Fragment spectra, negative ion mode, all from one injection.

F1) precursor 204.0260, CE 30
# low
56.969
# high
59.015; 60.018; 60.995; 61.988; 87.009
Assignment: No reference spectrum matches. Formula: undetermined. Low-mass fragments fit 87.009 C3H3O3-. RT = 268 s

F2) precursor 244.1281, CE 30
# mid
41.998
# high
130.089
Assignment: Ion formula C10H18N3O4-; adduct and structure open. This scan alone may not settle the call. Much of the strong signal is not assigned to this ion. The spectrum may be mixed. RT = 269 s

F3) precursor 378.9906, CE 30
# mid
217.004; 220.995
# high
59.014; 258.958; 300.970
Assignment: Reads as inorganic or metal-containing ion. This scan alone may not settle the call. Estimated probability 0.78. RT = 270 s

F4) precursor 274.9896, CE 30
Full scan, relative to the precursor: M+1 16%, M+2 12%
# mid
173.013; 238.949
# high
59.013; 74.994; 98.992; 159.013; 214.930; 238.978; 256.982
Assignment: Reads as inorganic or metal-containing ion. This scan alone may not settle the call. Estimated probability 0.78. RT = 269 s

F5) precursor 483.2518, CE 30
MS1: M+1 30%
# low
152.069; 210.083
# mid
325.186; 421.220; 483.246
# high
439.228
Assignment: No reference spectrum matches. Ranked ion formulas (unconfirmed): C20H39N2O11- 0.30. RT = 269 s

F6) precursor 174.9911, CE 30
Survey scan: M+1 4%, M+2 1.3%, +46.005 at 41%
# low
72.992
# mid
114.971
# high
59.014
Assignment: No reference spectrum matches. Ranked ion formulas (unconfirmed): C4H4N2O4P- 0.19. Precursor loses C2H4O2 to 114.971. Low-mass fragments fit 59.014 C2H3O2-. RT = 268 s

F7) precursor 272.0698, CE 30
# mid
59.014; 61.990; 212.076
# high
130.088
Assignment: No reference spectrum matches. Ranked ion formulas (unconfirmed): C10H14N3O4S- 0.61. Under C10H14N3O4S-: main product ions: 130.088 C6H12NO2-, 59.014 C2H3O2-. The spectrum may be mixed. RT = 270 s

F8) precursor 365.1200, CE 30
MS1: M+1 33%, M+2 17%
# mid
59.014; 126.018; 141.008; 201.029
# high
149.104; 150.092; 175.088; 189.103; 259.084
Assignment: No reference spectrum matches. Formula: undetermined. Low-mass fragments fit 59.014 C2H3O2-. RT = 270 s

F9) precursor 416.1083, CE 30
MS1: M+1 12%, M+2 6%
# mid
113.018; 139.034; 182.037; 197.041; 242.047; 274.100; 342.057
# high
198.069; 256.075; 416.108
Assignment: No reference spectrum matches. Ranked ion formulas (unconfirmed): C16H22N3O8S- 0.17. RT = 270 s

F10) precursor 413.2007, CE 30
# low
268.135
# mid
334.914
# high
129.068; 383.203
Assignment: Ion formula probably C23H29N2O5-. This scan alone may not settle the call. Much of the strong signal is not assigned to this ion. RT = 268 s

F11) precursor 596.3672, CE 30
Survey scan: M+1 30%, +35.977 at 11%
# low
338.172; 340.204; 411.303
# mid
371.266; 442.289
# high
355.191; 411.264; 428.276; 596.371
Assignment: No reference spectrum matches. Ranked ion formulas (unconfirmed): C32H55NO7P- 0.55. Top candidate: [M-H]- of C32H56NO7P. Under C32H55NO7P-: main product ions: 442.289 C20H45NO7P-, 411.264 C23H40O4P-, 340.204 C18H31NO3P-, 338.172 C14H29NO6P-. RT = 270 s

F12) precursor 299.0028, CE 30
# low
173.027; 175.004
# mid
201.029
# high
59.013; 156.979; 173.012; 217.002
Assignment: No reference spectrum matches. Formula: undetermined. Precursor loses H3PO4 to 201.029. Low-mass fragments fit 59.013 C2H3O2-. RT = 269 s

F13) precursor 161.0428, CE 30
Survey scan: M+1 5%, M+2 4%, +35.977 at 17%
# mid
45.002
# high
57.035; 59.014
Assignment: Ion formula probably C6H9O5-. Estimated probability 0.60. RT = 268 s.
Candidates for C6H10O5 [M-H]-, with the chance of each: 37% Meglutol, CC(O)(CC(=O)O)CC(=O)O; 63% none of these
Fragment ions: 59.014 C2H3O2-; 57.035 C3H5O-

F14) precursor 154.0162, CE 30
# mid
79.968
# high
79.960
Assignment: Ion formula C3H8NO4S-; adduct and structure open. This scan alone may not settle the call. Much of the strong signal is not assigned to this ion. RT = 270 s

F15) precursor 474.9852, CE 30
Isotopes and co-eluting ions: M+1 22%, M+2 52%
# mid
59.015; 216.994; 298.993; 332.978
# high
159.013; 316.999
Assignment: Reads as inorganic or metal-containing ion. This scan alone may not settle the call. Estimated probability 0.76. RT = 269 s

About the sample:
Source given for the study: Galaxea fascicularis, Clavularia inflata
MS platform: ABI Sciex 6600 TripleTOF
Preparation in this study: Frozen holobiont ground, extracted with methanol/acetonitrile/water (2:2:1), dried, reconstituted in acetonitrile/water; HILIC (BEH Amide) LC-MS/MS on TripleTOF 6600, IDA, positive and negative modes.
Time: 72 h
Treatment: control (27 °C)
Method: HILIC, negative mode
Material: whole coral holobiont
Project: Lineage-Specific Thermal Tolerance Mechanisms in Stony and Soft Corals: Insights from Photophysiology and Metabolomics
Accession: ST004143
